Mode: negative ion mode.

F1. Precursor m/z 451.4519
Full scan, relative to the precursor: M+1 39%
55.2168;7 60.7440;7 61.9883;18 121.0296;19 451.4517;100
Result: Ion formula C30H59O2-; adduct and structure open. This scan alone may not settle the call. Observed at 1118 s. Collision energy 30.

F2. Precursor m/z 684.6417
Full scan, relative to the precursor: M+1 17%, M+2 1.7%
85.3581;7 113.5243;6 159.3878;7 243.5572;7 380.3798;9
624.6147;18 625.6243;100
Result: Reads as inorganic or metal-containing ion. Observed at 1119 s. Collision energy 30.

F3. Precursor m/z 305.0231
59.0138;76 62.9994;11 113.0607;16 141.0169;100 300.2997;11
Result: Reads as salt cluster ion (C8H12O8Na3-). The spectrum may be mixed. Observed at 1119 s. Collision energy 30.

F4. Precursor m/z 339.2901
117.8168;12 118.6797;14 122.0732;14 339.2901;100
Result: Tentative composition C21H39O3-. This scan alone may not settle the call. The spectrum may be mixed. Observed at 1119 s. Collision energy 30.

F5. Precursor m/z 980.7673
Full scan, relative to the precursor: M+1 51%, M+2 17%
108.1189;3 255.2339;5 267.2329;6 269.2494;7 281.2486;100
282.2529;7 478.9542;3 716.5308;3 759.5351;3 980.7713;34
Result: Tentative composition C57H107NO9P-. Class: Glycerophospholipids. Observed at 1119 s. Collision energy 30.
Structure candidates for C57H108NO9P [M-H]-, most likely first: 0.21 CCCCCCCCC=CCCCCCCCC(=O)OCC(COP(=O)(O)OCCNC(=O)CCCCCCCCCCCCCCC)OC(=O)CCCCCCCC=CCCCCCCCC | 0.79 none of these
Annotated peaks: m/z 255.2339 C16H31O2- | m/z 267.2329 C17H31O2- | m/z 269.2494 C17H33O2- | m/z 281.2486 C18H33O2- | m/z 980.7713 C57H107NO9P- (precursor)

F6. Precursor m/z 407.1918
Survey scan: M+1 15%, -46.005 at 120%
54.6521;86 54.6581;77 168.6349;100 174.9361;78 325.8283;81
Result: Tentative composition C18H31O10-. This scan alone may not settle the call. Some main peaks are unassigned, so the spectrum may be mixed. Observed at 1119 s. Collision energy 30.

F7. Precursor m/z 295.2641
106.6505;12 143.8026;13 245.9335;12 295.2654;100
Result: Tentative composition C19H35O2-. Possibly formed in the source. The spectrum may be mixed. Observed at 1119 s. Collision energy 30.

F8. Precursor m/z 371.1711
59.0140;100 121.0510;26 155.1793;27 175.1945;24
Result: Tentative composition C18H27O8-. The spectrum may be mixed. Observed at 1119 s. Collision energy 30.
Annotated peaks: m/z 59.0140 C2H3O2- | m/z 121.0510 C4H9O4-

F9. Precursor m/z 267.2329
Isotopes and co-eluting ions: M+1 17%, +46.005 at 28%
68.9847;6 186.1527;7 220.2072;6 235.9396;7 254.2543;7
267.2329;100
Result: Ion formula C17H31O2-; adduct and structure open. This scan alone may not settle the call. Observed at 1120 s. Collision energy 30.

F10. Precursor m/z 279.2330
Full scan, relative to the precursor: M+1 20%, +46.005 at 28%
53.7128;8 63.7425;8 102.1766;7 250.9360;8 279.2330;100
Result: Tentative composition C18H31O2-. Possibly formed in the source. Observed at 1120 s. Collision energy 30.

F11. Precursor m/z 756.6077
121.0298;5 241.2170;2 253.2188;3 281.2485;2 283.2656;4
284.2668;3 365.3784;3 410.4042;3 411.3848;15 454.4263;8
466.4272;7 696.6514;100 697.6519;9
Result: Tentative composition C44H83O9-. The selected precursor is its M+1 isotope peak. The spectrum may be mixed. Observed at 1120 s. Collision energy 30.

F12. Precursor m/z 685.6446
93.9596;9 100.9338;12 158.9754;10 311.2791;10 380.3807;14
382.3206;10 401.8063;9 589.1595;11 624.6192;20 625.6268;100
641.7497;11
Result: Reads as inorganic or metal-containing ion. The spectrum may be mixed. Observed at 1120 s. Collision energy 30.

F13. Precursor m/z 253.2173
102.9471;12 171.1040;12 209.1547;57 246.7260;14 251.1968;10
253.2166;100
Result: Likely formula C16H30O2 ([M-H]-, ion C16H29O2-). The spectrum may be mixed. Observed at 1120 s. Collision energy 30.
Annotated peaks: m/z 209.1547 C13H21O2- loss of C3H8 | m/z 253.2166 C16H29O2- (precursor)

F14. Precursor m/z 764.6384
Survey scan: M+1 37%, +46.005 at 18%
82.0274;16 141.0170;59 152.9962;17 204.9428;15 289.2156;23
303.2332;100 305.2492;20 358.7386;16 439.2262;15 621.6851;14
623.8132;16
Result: Tentative composition C44H87NNaO7-. Another ion of the same compound would help confirm this. Observed at 1121 s. Collision energy 30.
Annotated peaks: m/z 82.0274 C2H5NNaO- | m/z 141.0170 C4H6NaO4- | m/z 289.2156 C17H30NaO2- | m/z 303.2332 C20H31O2- | m/z 305.2492 C20H33O2-

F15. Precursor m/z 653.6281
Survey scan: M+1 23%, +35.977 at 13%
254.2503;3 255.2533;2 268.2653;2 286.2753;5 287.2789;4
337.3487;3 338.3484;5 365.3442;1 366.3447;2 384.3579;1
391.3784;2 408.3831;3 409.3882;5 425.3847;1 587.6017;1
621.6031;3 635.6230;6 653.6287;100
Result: Ion formula C41H82NO4-; adduct and structure open. The selected precursor is its M+1 isotope peak. Observed at 1122 s. Collision energy 30.

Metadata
Source: Caenorhabditis elegans
Mass spectrometer: Thermo Orbitrap ID-X Tribrid
This injection: medium: NGM plates with OP50, 51 mM NaCl; material: whole worms (day 1 adults); genotype: wild type; time: day 1 adult; method: negative mode lipidomics, C18; chromatography: Reversed phase; Thermo Accucore Vanquish C18+ UHPLC (100 x 2.1mm, 1.5um)
Project: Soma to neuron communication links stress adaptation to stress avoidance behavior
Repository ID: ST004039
